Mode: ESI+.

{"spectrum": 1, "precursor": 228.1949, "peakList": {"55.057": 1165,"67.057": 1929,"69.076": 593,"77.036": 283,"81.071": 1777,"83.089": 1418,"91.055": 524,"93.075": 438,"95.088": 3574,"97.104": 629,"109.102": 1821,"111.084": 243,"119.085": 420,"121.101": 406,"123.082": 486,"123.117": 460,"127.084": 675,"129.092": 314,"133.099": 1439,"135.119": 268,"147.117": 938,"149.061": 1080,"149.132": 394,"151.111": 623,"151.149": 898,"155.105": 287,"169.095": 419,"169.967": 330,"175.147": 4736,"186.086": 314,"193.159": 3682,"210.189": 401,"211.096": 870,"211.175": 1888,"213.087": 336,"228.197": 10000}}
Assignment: Ion formula C13H26NO2+; adduct and structure open. tR 3.3 min.

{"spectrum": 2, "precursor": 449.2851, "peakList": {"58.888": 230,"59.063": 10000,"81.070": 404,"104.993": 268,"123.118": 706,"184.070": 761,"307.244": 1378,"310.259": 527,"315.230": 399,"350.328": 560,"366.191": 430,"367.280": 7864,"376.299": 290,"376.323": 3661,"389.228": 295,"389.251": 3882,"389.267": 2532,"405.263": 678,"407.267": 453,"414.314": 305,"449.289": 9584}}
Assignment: Mass differences fit C2H4O2 to 389.267. Small ions: 123.118 C9H15+. tR 3.2 min.

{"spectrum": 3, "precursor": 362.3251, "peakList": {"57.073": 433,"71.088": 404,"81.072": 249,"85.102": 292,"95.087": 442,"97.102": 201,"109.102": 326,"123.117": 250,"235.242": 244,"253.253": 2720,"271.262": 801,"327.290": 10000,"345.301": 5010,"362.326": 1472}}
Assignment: Probably MG 17:0, C20H40O4, as [M+NH4]+. tR 3.2 min.
Peak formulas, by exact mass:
  253.253: C17H33O+
  271.262: C17H35O2+
  327.290: C20H39O3+
  345.301: C20H41O4+
  362.326: C20H44NO4+ (precursor)

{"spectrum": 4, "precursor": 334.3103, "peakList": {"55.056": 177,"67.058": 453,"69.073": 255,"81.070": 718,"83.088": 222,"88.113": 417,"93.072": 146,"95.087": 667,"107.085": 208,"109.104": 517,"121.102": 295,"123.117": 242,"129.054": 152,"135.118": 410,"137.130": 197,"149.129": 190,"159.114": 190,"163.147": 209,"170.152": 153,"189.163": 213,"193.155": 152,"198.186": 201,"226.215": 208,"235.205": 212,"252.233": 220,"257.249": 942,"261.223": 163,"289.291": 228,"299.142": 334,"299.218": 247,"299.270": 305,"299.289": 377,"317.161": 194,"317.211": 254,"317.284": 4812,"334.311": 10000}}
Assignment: Ion formula C22H40NO+; adduct and structure open. This scan alone may not settle the call. tR 3.2 min.
Peak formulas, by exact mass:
  81.070: C6H9+
  95.087: C7H11+
  107.085: C8H11+
  121.102: C9H13+
  123.117: C9H15+
  135.118: C10H15+
  163.147: C12H19+
  189.163: C14H21+
  198.186: C12H24NO+
  226.215: C14H28NO+
  235.205: C16H27O+
  252.233: C16H30NO+
  317.284: C22H37O+
  334.311: C22H40NO+ (precursor)

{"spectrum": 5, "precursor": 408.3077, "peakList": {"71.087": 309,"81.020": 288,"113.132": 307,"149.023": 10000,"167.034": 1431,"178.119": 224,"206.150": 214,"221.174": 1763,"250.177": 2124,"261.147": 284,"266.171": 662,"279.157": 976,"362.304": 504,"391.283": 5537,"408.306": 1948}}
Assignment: Likely formula C24H38O4 ([M+NH4]+, ion C24H42NO4+). tR 3.3 min.
Chance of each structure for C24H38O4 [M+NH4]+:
  Bis(2-ethylhexyl) terephthalate, CCCCC(CC)COC(=O)c1ccc(C(=O)OCC(CC)CCCC)cc1, p=0.30
  bis(2-ethylhexyl) benzene-1,3-dicarboxylate, CCCCC(CC)COC(=O)c1cccc(C(=O)OCC(CC)CCCC)c1, p=0.09
  dioctyl benzene-1,4-dicarboxylate, CCCCCCCCOC(=O)c1ccc(C(=O)OCCCCCCCC)cc1, p=0.06
  bis(6-methylheptyl) benzene-1,3-dicarboxylate, CC(C)CCCCCOC(=O)c1cccc(C(=O)OCCCCCC(C)C)c1, p=0.04
  dioctyl benzene-1,3-dicarboxylate, CCCCCCCCOC(=O)c1cccc(C(=O)OCCCCCCCC)c1, p=0.04
  other, p=0.47
Peak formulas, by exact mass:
  149.023: C8H5O3+
  167.034: C8H7O4+
  221.174: C11H25O4+
  279.157: C16H23O4+
  362.304: C23H40NO2+
  391.283: C24H39O4+
  408.306: C24H42NO4+ (precursor)

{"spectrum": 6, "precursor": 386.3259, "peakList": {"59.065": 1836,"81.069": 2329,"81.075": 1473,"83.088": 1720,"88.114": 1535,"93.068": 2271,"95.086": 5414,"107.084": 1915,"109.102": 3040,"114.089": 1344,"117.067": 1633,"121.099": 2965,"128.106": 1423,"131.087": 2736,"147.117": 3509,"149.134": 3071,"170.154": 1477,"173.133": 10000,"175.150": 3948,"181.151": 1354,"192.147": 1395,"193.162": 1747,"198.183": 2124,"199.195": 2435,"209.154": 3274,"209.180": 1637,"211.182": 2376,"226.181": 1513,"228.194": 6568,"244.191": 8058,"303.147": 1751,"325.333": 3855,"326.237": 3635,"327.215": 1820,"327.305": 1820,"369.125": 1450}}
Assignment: Ion formula probably C22H44NO4+. This scan alone may not settle the call. tR 3.1 min.

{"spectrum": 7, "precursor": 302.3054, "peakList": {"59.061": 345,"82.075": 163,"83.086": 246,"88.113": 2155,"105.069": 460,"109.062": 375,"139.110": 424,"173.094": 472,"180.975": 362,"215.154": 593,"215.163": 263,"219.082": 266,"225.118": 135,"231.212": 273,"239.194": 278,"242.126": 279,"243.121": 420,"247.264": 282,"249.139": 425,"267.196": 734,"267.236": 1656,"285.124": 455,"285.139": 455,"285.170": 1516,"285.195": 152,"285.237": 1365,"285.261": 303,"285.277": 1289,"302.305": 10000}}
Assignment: Ion formula probably C18H40NO2+. tR 3.1 min.

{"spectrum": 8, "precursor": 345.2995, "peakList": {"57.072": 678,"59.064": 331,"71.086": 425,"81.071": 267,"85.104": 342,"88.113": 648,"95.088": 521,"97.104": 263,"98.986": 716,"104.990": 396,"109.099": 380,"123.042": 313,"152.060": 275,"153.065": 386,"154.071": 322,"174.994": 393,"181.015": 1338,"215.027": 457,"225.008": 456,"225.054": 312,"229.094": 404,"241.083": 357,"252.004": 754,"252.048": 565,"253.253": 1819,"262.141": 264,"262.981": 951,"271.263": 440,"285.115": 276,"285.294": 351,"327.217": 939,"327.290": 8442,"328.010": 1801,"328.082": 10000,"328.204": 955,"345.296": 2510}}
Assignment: Ion formula probably C20H41O4+. This scan alone may not settle the call. tR 3.2 min.

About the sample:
Sample origin: Mus musculus
Sample: material: retina; genotype: db/db; enos background: +/+; health: diabetic
Study: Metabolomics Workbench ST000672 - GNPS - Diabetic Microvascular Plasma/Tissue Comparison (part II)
